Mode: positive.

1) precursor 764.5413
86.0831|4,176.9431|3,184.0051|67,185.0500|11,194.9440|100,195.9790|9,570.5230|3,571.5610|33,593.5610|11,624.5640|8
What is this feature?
Best ion formula, uncertain: C40H79NO10P+. A better scan would help confirm this. Much of the strong signal is not assigned to this ion. RT 1426 s.

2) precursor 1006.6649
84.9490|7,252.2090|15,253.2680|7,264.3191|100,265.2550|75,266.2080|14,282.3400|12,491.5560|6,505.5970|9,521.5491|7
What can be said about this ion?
Best ion formula, uncertain: C52H96NO17+. A better scan would help confirm this. Much of the strong signal is not assigned to this ion. RT 1434 s.

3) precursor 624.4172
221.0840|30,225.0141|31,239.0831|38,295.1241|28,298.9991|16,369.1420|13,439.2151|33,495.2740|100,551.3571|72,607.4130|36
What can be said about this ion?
Best ion formula, uncertain: C38H59NO4P+. Another ion of the same compound would help confirm this. RT 1425 s.

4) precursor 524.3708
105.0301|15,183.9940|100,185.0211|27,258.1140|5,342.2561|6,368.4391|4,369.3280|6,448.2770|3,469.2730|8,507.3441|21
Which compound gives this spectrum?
Best ion formula, uncertain: C26H55NO7P+. RT 1432 s.

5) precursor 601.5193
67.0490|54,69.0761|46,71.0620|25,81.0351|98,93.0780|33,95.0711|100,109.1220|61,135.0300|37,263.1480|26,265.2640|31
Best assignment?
Ion formula C39H69O4+; adduct and structure open. A better scan would help confirm this. RT 1426 s.

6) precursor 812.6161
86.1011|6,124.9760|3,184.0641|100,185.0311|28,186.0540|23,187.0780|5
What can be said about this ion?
A weak lead: PC 38:3, C46H86NO8P, [M+H]+. (p = 0.57). RT 1424 s.
Peak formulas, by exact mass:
- 186.0540 C11H8NO2+
- 185.0311 C7H7NO5+•

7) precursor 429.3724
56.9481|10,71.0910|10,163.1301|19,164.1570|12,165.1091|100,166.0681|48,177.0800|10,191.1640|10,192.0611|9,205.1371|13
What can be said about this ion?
Ion formula C29H49O2+; adduct and structure open. A better scan would help confirm this. Much of the strong signal is not assigned to this ion. RT 1432 s.

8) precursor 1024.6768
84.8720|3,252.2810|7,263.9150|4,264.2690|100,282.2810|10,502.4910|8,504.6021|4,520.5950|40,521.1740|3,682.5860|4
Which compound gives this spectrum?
Best ion formula, uncertain: C52H98NO18+. RT 1425 s.

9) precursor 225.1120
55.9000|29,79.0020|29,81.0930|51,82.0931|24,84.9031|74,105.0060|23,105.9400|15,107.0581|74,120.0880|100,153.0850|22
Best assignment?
Ion formula C12H17O4+; adduct and structure open. A better scan would help confirm this. Much of the strong signal is not assigned to this ion. RT 1428 s.

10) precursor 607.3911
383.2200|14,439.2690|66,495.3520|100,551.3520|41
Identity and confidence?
Best ion formula, uncertain: C38H56O4P+. A better scan would help confirm this. Much of the strong signal is not assigned to this ion. RT 1424 s.

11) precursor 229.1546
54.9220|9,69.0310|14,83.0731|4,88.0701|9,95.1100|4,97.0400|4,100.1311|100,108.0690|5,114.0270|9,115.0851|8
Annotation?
Best ion formula, uncertain: C11H21N2O3+. A better scan would help confirm this. Much of the strong signal is not assigned to this ion. RT 1428 s.

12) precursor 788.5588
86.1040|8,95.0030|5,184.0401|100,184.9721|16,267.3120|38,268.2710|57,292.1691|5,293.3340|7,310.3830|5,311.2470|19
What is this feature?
Best ion formula, uncertain: C46H79NO7P+. RT 1427 s.

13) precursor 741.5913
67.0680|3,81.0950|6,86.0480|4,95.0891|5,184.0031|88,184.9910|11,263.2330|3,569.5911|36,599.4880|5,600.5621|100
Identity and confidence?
A weak lead: PE-Cer 40:3;O2, C42H81N2O6P, [M+H]+. RT 1430 s.

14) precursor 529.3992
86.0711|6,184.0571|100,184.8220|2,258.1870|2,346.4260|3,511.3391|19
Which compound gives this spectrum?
Best ion formula, uncertain: C32H53N2O4+. A better scan would help confirm this. Much of the strong signal is not assigned to this ion. RT 1426 s.

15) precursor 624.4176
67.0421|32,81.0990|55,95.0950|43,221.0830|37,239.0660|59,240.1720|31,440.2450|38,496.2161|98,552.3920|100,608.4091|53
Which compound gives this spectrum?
Best ion formula, uncertain: C38H59NO4P+. Another ion of the same compound would help confirm this. Much of the strong signal is not assigned to this ion. RT 1426 s.

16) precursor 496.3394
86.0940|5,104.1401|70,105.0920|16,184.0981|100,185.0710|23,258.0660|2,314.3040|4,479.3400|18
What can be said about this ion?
Ion formula C24H51NO7P+; adduct and structure open. A better scan would help confirm this. RT 1433 s.

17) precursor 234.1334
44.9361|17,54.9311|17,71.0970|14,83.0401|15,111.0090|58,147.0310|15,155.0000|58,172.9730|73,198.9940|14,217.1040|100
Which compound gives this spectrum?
Best ion formula, uncertain: C10H20NO5+. RT 1427 s.

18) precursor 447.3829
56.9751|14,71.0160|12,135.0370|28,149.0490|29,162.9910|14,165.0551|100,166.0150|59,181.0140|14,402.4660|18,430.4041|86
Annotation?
Best ion formula, uncertain: C29H51O3+. Much of the strong signal is not assigned to this ion. RT 1434 s.

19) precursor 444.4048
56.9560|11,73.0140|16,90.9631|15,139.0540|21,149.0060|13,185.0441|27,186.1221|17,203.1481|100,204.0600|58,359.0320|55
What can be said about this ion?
Best ion formula, uncertain: C26H54NO4+. Much of the strong signal is not assigned to this ion. RT 1428 s.

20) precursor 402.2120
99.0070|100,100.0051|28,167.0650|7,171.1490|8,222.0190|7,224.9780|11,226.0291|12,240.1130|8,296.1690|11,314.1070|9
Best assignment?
Reads as siloxane background ion. A better scan would help confirm this. (p = 0.93). RT 1427 s.

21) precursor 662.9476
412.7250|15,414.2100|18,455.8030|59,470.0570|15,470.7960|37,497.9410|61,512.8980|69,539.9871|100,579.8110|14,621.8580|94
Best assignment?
Reads as inorganic or metal-containing ion. (p = 0.65). RT 1435 s.

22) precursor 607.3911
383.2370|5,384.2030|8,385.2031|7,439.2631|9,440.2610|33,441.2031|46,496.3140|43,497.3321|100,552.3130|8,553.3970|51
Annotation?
Best ion formula, uncertain: C38H56O4P+. A better scan would help confirm this. RT 1426 s.

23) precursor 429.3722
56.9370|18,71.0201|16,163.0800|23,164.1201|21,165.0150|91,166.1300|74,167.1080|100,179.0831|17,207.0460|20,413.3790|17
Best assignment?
Ion formula C29H49O2+; adduct and structure open. A better scan would help confirm this. Much of the strong signal is not assigned to this ion. RT 1433 s.

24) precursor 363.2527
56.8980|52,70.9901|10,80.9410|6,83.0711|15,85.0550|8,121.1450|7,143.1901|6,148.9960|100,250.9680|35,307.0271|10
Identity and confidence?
Best ion formula, uncertain: C22H35O4+. A better scan would help confirm this. Much of the strong signal is not assigned to this ion. RT 1431 s.

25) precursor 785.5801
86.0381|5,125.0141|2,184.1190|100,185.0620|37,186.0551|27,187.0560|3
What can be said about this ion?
Best ion formula, uncertain: C43H82N2O8P+. RT 1434 s.

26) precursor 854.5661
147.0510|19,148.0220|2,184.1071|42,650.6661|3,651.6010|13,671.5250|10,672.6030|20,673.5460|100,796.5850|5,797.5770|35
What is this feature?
Likely formula C48H82NO8P ([M+Na]+, ion C48H82NNaO8P+). Class: Glycerophospholipids. A better scan would help confirm this. (p = 0.85). RT 1435 s.
Peak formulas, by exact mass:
- 672.6030 C45H79NNaO+

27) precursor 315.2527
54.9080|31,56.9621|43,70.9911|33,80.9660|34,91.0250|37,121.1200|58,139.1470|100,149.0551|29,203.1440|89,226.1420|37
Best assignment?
Best ion formula, uncertain: C18H35O4+. Much of the strong signal is not assigned to this ion. RT 1433 s.

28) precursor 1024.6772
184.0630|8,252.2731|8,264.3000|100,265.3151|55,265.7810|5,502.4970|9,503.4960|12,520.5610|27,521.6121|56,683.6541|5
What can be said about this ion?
Best ion formula, uncertain: C52H98NO18+. Much of the strong signal is not assigned to this ion. RT 1426 s.

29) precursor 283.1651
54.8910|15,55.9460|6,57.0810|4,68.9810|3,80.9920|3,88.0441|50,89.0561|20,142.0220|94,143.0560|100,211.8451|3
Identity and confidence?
Best ion formula, uncertain: C14H23N2O4+. A better scan would help confirm this. Much of the strong signal is not assigned to this ion. RT 1429 s.

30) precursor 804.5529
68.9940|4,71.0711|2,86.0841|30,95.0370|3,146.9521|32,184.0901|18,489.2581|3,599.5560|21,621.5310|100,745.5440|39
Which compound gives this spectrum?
Ion formula C44H80NNaO8P+; adduct and structure open. A better scan would help confirm this. RT 1434 s.

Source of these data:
Organism or sample type: Homo sapiens
Acquired on: Orbitrap Eclipse
Material: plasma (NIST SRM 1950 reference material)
Method: MS/MS in quadrupole linear ion trap
Data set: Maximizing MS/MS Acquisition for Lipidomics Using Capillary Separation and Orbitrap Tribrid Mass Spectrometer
